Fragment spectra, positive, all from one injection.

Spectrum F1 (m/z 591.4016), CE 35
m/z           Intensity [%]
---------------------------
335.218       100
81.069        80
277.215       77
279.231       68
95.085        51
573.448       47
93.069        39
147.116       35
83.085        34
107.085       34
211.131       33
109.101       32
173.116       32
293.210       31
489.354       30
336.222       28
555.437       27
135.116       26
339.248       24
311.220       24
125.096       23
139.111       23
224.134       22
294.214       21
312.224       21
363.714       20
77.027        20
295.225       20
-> Formula: undetermined. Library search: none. The spectrum may be mixed. RT 1.7 min.

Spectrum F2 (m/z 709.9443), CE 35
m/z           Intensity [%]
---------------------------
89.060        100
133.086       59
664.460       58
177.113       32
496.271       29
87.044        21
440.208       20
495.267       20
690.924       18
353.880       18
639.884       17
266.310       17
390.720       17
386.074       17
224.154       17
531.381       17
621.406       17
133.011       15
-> Formula: undetermined. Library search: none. The spectrum may be mixed. RT 1.2 min.

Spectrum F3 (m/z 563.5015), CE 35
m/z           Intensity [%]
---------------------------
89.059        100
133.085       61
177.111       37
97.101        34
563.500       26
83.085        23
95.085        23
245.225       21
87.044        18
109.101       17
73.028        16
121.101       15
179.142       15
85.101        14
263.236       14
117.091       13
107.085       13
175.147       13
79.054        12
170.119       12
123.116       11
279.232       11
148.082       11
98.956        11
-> Best ion formula, uncertain: C36H67O4+. The spectrum may be mixed. RT 1.6 min.
Peaks:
  m/z 563.500 precursor
  m/z 263.236 C18H31O+
  m/z 245.225 C18H29+
  m/z 179.142 C12H19O+
  m/z 175.147 C13H19+
  m/z 123.116 C9H15+
  m/z 121.101 C9H13+
  m/z 117.091 C6H13O2+
  m/z 109.101 C8H13+
  m/z 107.085 C8H11+
  m/z 97.101 C7H13+
  m/z 95.085 C7H11+
  m/z 87.044 C4H7O2+
  m/z 85.101 C6H13+
  m/z 83.085 C6H11+
  m/z 79.054 C6H7+
  m/z 73.028 C3H5O2+

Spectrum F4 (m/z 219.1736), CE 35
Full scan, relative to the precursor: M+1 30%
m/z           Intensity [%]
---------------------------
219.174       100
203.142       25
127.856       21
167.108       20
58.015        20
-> Best ion formula, uncertain: C15H23O+. RT 0.0 min.

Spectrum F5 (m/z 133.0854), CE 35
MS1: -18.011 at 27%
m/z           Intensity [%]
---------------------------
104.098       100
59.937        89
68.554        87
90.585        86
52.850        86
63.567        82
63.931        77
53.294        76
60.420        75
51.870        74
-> Ion C6H13O3+, likely [M+H]+ of C6H12O3; structure open. Much of the strong signal is not assigned to this ion. RT 1.3 min.

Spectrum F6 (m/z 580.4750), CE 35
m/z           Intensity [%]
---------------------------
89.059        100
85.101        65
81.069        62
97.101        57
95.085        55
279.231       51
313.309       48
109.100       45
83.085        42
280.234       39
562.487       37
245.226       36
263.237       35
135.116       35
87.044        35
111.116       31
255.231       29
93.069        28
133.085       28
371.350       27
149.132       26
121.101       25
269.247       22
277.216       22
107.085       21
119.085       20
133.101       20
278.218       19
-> Best ion formula, uncertain: C31H66NO8+. This scan alone may not settle the call. RT 1.7 min.
Peaks:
  m/z 371.350 C23H47O3+
  m/z 313.309 C20H41O2+
  m/z 279.231 C18H31O2+
  m/z 269.247 C17H33O2+
  m/z 255.231 C16H31O2+
  m/z 245.226 C18H29+
  m/z 149.132 C11H17+
  m/z 135.116 C10H15+
  m/z 133.101 C10H13+
  m/z 121.101 C9H13+
  m/z 119.085 C9H11+
  m/z 111.116 C8H15+
  m/z 109.100 C8H13+
  m/z 107.085 C8H11+
  m/z 97.101 C7H13+
  m/z 95.085 C7H11+
  m/z 93.069 C7H9+
  m/z 87.044 C4H7O2+
  m/z 85.101 C6H13+
  m/z 83.085 C6H11+
  m/z 81.069 C6H9+

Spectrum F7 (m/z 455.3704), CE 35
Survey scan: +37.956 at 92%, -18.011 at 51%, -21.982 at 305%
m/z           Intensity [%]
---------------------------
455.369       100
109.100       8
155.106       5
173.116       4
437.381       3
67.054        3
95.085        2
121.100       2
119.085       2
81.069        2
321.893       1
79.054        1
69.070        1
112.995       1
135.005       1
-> Formula: undetermined. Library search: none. RT 1.7 min.

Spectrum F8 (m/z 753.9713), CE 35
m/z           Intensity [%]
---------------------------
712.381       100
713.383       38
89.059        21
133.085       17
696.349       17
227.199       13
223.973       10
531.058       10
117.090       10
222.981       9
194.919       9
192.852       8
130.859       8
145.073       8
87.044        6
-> Formula: undetermined. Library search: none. RT 1.6 min.

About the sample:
Species: Homo sapiens
Mass spectrometer: Obitrap ID-X Tribrid
This injection: method: HILIC, positive ESI, metabolomics; material: tibial bone; time: 872 days post-mortem; decomposition stage: Skeletonised; clinical group: deceased body donor
Dataset: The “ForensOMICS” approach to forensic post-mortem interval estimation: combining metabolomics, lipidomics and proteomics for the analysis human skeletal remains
